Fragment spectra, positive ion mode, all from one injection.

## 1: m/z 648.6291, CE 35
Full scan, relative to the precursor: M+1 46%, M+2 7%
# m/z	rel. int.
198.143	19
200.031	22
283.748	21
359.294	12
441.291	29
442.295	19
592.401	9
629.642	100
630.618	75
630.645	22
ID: Ion formula probably C42H82NO3+. Much of the strong signal is not assigned to this ion. Retention time: 908 s.

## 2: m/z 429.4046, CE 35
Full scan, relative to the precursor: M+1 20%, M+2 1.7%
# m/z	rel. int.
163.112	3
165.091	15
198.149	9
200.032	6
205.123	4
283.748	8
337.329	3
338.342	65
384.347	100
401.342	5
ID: Losses from the precursor: C2H7N to 384.347, C3H9NO2 to 338.342. Ranked ion formulas (unconfirmed): C25H53N2O3+ 0.76. The first would be C25H52N2O3 as [M+H]+. Under C25H53N2O3+: assigned ions: 384.347 C23H46NO3+, 338.342 C22H44NO+, 198.149 C11H20NO2+, 165.091 C10H13O2+. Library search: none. Retention time: 926 s.

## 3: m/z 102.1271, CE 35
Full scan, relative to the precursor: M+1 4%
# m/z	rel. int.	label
60.080	8	C3H10N+ loss of C3H6
70.937	1
102.127	100	C6H16N+ (precursor)
ID: The ion is C6H16N+. Class: Organonitrogen compounds. Retention time: 936 s.

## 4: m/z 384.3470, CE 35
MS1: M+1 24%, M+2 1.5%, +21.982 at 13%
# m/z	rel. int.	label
338.342	100	C22H44NO+ loss of CH2O2
ID: The ion is C23H46NO3+. This scan alone may not settle the call. Retention time: 948 s.

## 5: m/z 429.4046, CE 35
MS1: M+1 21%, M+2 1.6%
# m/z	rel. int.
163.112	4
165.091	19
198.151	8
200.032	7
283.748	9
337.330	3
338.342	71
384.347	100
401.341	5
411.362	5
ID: Losses from the precursor: C2H7N to 384.347, C3H9NO2 to 338.342. Ranked ion formulas (unconfirmed): C25H53N2O3+ 0.63. The first would be C25H52N2O3 as [M+H]+. Under C25H53N2O3+: fragments: 384.347 C23H46NO3+, 338.342 C22H44NO+, 165.091 C10H13O2+, 163.112 C11H15O+. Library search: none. Retention time: 960 s.

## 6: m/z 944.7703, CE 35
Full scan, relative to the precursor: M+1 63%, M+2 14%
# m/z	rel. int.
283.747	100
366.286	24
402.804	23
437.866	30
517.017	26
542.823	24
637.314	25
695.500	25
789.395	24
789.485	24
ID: Ion formula probably C61H102NO6+. Much of the strong signal is not assigned to this ion. Retention time: 972 s.

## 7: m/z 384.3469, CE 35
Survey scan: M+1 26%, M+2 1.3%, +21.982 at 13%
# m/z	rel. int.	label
338.342	100	C22H44NO+ loss of CH2O2
ID: The ion is C23H46NO3+. This scan alone may not settle the call. Retention time: 1042 s.

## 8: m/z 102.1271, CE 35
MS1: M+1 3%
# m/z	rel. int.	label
60.080	7	C3H10N+ loss of C3H6
70.937	1
102.127	100	C6H16N+ (precursor)
ID: The ion is C6H16N+. Class: Organonitrogen compounds. Retention time: 1056 s.

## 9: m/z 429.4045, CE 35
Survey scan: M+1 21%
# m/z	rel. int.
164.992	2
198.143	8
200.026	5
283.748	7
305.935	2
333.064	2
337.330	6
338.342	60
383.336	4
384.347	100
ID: Losses from the precursor: C2H7N to 384.347, C3H9NO2 to 338.342. Ranked ion formulas (unconfirmed): C25H53N2O3+ 0.53. The first would be C25H52N2O3 as [M+H]+. Under C25H53N2O3+: assigned ions: 384.347 C23H46NO3+, 338.342 C22H44NO+. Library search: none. Retention time: 1074 s.

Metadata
MS platform: Thermo LTQ XL
Method: reversed phase C18 UPLC, LTQ XL
Run type: pooled QC
Sample: material: Lung; chromatography: Reversed phase; ACQUITY UPLC BEH C18 (50 x 2.1mm,1.7um)
Study: Tissue Lipidomic Profiling for Detection of Non-Small Cell Lung Cancer
